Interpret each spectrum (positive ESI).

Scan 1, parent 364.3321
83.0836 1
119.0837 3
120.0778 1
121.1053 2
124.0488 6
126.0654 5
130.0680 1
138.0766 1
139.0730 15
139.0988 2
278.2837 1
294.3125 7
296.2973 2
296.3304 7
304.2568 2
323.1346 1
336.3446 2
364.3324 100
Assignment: Best ion formula, uncertain: C22H42N3O+. Retention time: 383 s.
Assigned peaks: 364.3324 C22H42N3O+ (precursor) | 296.3304 C20H42N+ (loss of C2N2O) | 294.3125 C20H40N+ (loss of C2H2N2O) | 278.2837 C19H36N+ (loss of C3H6N2O) | 139.0730 C6H9N3O+• | 126.0654 C5H8N3O+

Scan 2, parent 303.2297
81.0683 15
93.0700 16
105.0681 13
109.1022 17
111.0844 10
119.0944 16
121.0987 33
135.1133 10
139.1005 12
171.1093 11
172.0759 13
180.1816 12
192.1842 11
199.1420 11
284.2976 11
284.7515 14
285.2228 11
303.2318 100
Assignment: Fragments with one fitting formula: 93.0700 C7H9+. No formula scored well. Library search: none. Retention time: 389 s.

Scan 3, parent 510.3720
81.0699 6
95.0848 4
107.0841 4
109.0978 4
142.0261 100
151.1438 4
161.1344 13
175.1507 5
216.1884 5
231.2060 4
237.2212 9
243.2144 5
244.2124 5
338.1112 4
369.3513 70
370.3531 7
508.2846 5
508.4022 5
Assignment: [M+H]+ of C29H52NO4P; a weak lead is CC(C)CCCC(C)C1CCC2C3CC=C4CC(OP(=O)(O)OCCN)CCC4(C)C3CCC12C or something close to it. A better scan would help confirm this. Retention time: 374 s.
Assigned peaks: 369.3513 C27H45+ (loss of C2H8NO4P) | 142.0261 C2H9NO4P+ | 81.0699 C6H9+
Candidates, with the chance of each: 28% CC(C)CCCC(C)C1CCC2C3CC=C4CC(OP(=O)(O)OCCN)CCC4(C)C3CCC12C as [M+H]+ | 6% CC(C)CCCC(C)C1CCC2C3CC=C4CC(OP5(=O)OCCO5)CCC4(C)C3CCC12C as [M+NH4]+ | 66% not listed

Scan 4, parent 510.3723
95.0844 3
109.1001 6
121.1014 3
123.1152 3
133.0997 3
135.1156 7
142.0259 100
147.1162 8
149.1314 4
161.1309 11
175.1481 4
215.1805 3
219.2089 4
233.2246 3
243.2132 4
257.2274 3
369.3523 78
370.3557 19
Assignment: Likely CC(C)CCCC(C)C1CCC2C3CC=C4CC(OP(=O)(O)OCCN)CCC4(C)C3CCC12C or a close isomer (C29H52NO4P, [M+H]+). Likely class: Steroids and steroid derivatives. Retention time: 378 s.
Assigned peaks: 161.1309 C12H17+ | 149.1314 C11H17+ | 147.1162 C11H15+ | 142.0259 C2H9NO4P+ | 135.1156 C10H15+ | 109.1001 C8H13+
Candidates for C29H52NO4P [M+H]+, with the chance of each: 35% CC(C)CCCC(C)C1CCC2C3CC=C4CC(OP(=O)(O)OCCN)CCC4(C)C3CCC12C | 65% not listed

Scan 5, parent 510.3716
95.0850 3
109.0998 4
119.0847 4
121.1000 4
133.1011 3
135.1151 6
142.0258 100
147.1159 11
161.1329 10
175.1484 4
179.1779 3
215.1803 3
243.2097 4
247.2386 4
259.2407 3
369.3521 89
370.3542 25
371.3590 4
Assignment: The ion is C29H53NO4P+. A better scan would help confirm this. Retention time: 378 s.

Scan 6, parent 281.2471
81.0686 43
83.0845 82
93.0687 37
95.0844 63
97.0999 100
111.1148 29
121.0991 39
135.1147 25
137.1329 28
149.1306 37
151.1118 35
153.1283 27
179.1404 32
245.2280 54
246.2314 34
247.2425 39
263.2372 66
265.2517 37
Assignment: The ion is C18H33O2+. A better scan would help confirm this. Retention time: 390 s.

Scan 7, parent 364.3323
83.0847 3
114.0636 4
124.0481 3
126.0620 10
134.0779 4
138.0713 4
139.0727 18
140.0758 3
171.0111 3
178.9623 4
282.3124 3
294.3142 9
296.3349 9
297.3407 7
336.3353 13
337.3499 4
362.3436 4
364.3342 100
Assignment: Mass differences fit CO to 336.3353. Fragments with one fitting formula: 83.0847 C6H11+. No formula scored well. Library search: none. Retention time: 386 s.

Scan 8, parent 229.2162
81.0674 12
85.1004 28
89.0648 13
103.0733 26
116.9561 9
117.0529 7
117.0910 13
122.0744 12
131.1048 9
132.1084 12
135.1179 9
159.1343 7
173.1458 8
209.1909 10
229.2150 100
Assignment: Likely formula C14H28O2 ([M+H]+, ion C14H29O2+). Retention time: 363 s.

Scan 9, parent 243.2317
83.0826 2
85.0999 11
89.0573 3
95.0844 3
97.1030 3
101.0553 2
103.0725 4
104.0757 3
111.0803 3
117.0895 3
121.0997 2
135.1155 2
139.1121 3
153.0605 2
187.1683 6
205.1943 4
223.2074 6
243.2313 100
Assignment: Mass differences fit C4H8 to 187.1683. Fragments with one fitting formula: 85.0999 C6H13+. No formula scored well. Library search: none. Retention time: 381 s.

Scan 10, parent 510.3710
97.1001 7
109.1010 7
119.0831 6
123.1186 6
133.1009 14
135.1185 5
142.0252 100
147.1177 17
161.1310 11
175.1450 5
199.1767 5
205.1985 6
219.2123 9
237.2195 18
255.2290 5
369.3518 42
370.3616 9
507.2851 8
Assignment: [M+H]+ of C29H52NO4P; a weak lead is CC(C)CCCC(C)C1CCC2C3CC=C4CC(OP(=O)(O)OCCN)CCC4(C)C3CCC12C or something close to it. A better scan would help confirm this. Retention time: 375 s.
Assigned peaks: 237.2195 C16H29O+ | 161.1310 C12H17+ | 142.0252 C2H9NO4P+ | 133.1009 C10H13+ | 109.1010 C8H13+ | 97.1001 C7H13+
Candidates, with the chance of each: 20% CC(C)CCCC(C)C1CCC2C3CC=C4CC(OP(=O)(O)OCCN)CCC4(C)C3CCC12C as [M+H]+ | 6% CC(C)CCCC(C)C1CCC2C3CC=C4CC(OP5(=O)OCCO5)CCC4(C)C3CCC12C as [M+NH4]+ | 74% not listed

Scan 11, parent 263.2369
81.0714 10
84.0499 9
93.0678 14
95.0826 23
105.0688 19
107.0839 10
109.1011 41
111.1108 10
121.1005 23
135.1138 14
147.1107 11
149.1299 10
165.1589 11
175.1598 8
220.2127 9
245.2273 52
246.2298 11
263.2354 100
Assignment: The ion is C18H31O+. Retention time: 390 s.

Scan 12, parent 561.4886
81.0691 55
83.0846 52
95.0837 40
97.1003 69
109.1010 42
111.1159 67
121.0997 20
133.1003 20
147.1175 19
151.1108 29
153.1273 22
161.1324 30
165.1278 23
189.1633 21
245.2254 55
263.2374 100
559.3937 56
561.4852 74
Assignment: The ion is C36H65O4+. Likely class: Fatty Acyls. Retention time: 390 s.
Assigned peaks: 561.4852 C36H65O4+ (precursor) | 245.2254 C18H29+ | 189.1633 C14H21+ | 161.1324 C12H17+ | 153.1273 C10H17O+ | 151.1108 C10H15O+ | 133.1003 C10H13+ | 121.0997 C9H13+ | 111.1159 C8H15+ | 109.1010 C8H13+ | 97.1003 C7H13+ | 83.0846 C6H11+ | 81.0691 C6H9+

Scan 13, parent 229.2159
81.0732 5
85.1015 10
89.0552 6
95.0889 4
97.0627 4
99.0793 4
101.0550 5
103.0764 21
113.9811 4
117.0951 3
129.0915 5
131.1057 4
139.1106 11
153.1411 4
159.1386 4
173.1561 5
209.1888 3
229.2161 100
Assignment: Fragments with one fitting formula: 85.1015 C6H13+. No formula scored well. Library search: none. Retention time: 364 s.

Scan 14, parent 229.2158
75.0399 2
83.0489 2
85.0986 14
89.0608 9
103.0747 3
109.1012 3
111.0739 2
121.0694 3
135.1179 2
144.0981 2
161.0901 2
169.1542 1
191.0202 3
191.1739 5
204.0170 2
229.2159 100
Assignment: Likely formula C14H28O2 ([M+H]+, ion C14H29O2+). Retention time: 366 s.

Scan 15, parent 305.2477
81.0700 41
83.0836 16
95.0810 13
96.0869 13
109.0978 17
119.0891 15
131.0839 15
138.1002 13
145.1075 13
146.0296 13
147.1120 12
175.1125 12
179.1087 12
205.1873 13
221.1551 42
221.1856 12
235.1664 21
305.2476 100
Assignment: Best ion formula, uncertain: C20H33O2+. Retention time: 386 s.

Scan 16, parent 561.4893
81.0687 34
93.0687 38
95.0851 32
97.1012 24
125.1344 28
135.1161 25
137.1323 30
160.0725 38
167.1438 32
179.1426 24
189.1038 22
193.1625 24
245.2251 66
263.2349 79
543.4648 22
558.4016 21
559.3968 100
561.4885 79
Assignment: Fragments with one fitting formula: 137.1323 C10H17+, 135.1161 C10H15+, 97.1012 C7H13+, 95.0851 C7H11+, 93.0687 C7H9+, 81.0687 C6H9+. No formula scored well. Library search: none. Retention time: 391 s.

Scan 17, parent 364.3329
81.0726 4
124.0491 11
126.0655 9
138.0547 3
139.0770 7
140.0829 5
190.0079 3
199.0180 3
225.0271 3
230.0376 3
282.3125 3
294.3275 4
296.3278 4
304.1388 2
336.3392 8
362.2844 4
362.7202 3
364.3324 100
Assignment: Fragments with one fitting formula: 138.0547 C7H8NO2+, 126.0655 C5H8N3O+, 124.0491 C5H6N3O+. No formula scored well. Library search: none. Retention time: 386 s.

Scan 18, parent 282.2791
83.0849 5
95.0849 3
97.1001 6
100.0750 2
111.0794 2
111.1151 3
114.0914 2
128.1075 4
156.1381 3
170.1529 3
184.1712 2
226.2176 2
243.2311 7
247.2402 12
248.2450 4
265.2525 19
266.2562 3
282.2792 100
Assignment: The ion is C18H36NO+. Retention time: 384 s.

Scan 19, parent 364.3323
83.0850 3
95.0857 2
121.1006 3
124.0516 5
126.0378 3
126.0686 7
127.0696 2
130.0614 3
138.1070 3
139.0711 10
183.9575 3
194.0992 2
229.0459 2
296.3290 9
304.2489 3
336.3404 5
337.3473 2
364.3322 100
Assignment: Fragments with one fitting formula: 121.1006 C9H13+, 95.0857 C7H11+, 83.0850 C6H11+. No formula scored well. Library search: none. Retention time: 385 s.

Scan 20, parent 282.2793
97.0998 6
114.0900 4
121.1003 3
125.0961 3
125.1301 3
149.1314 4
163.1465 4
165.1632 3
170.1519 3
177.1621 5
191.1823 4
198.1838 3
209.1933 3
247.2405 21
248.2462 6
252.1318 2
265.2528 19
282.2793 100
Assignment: Mass differences fit H2O + NH3 to 247.2405. Fragments with one fitting formula: 165.1632 C12H21+, 125.0961 C8H13O+. No formula scored well. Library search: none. Retention time: 385 s.

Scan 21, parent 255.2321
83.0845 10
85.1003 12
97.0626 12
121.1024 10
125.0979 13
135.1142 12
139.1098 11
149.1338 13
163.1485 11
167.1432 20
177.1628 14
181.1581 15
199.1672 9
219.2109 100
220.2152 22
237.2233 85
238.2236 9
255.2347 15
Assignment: The ion is C16H31O2+. A better scan would help confirm this. Retention time: 377 s.

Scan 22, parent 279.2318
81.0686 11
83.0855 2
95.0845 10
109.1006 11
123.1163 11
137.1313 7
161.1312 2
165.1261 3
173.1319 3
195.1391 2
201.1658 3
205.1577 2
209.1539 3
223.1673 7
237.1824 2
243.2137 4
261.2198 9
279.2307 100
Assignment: Probably FA 18:3, C18H30O2, as [M+H]+. Retention time: 363 s.
Assigned peaks: 279.2307 C18H31O2+ (precursor) | 261.2198 C18H29O+ (loss of H2O) | 237.1824 C15H25O2+ (loss of C3H6) | 223.1673 C14H23O2+ (loss of C4H8) | 205.1577 C14H21O+ (loss of C4H10O) | 165.1261 C11H17O+ (loss of C7H14O) | 161.1312 C12H17+ (loss of C6H14O2) | 137.1313 C10H17+ (loss of C8H14O2) | 123.1163 C9H15+ (loss of C9H16O2) | 109.1006 C8H13+ (loss of C10H18O2) | 95.0845 C7H11+ (loss of C11H20O2) | 83.0855 C6H11+ (loss of C12H20O2) | 81.0686 C6H9+ (loss of C12H22O2)

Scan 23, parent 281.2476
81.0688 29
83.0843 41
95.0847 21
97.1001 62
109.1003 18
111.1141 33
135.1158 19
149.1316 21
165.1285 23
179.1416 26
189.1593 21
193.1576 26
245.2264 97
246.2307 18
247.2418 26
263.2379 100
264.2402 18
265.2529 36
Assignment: Likely formula C18H32O2 ([M+H]+, ion C18H33O2+). Retention time: 391 s.

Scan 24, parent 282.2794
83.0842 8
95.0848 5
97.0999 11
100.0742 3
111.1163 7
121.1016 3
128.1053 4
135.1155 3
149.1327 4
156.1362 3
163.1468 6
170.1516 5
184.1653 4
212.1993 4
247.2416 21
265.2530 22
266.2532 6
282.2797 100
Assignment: Mass differences fit H2O + NH3 to 247.2416. Fragments with one fitting formula: 111.1163 C8H15+, 97.0999 C7H13+, 95.0848 C7H11+, 83.0842 C6H11+. No formula scored well. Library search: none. Retention time: 385 s.

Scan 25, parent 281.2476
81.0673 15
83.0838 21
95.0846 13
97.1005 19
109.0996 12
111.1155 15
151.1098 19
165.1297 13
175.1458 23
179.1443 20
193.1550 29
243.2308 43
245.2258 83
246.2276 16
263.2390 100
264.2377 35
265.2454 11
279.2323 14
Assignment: The ion is C18H33O2+. A better scan would help confirm this. Retention time: 388 s.

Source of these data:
Source: Homo sapiens
MS platform: maXis
Study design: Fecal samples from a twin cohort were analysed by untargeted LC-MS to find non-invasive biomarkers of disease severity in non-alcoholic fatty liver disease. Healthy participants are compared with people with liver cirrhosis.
This injection: method: reverse phase C18, ESI positive, maXis II; extract: methanol-water (1:1); clinical group: healthy; material: feces
Dataset: twin study
